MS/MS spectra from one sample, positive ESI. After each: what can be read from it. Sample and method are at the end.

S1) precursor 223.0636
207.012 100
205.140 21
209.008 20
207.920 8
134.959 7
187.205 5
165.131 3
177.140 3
Reads as siloxane background ion. This scan alone may not settle the call. Estimated probability 0.93. Retention time: 491 s.

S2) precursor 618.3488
201.113 100 C10H17O4+
129.055 33 C6H9O3+
183.102 32 C10H15O3+
111.044 26 C6H7O2+
401.218 25 C20H33O8+
255.160 18 C14H23O4+
329.160 14 C16H25O7+
101.060 7 C5H9O2+
311.150 7 C16H23O6+
383.207 6 C20H31O7+
147.066 5 C6H11O4+
601.323 3
Tentatively (AA-BD)3 cyclic, O=C1CCCCC(=O)OCCCCOC(=O)CCCCC(=O)OCCCCOC(=O)CCCCC(=O)OCCCCO1 (C30H48O12, [M+NH4]+). Estimated probability 0.67. Retention time: 535 s.
Possible structures for C30H48O12 [M+NH4]+ (probability): (AA-BD)3 cyclic, O=C1CCCCC(=O)OCCCCOC(=O)CCCCC(=O)OCCCCOC(=O)CCCCC(=O)OCCCCO1 (0.67) | none of these (0.33)

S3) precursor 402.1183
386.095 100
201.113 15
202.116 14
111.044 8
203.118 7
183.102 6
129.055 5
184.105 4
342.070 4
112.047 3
Tentative composition C20H20NO8+. This scan alone may not settle the call. Much of the strong signal is not assigned to this ion. Retention time: 492 s.

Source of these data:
Sample origin: Homo sapiens
Mass spectrometer: LTQ Orbitrap Velos
Study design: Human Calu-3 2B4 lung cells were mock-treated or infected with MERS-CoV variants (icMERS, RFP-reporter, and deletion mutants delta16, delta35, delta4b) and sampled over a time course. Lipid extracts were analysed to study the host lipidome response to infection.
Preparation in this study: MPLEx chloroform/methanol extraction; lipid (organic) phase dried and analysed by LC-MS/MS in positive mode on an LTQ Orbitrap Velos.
Time: 12 hours
Material: Calu-3 2B4 cells
Treatment: icMERS-CoV infection
Method: lipidomics, positive mode
Dataset: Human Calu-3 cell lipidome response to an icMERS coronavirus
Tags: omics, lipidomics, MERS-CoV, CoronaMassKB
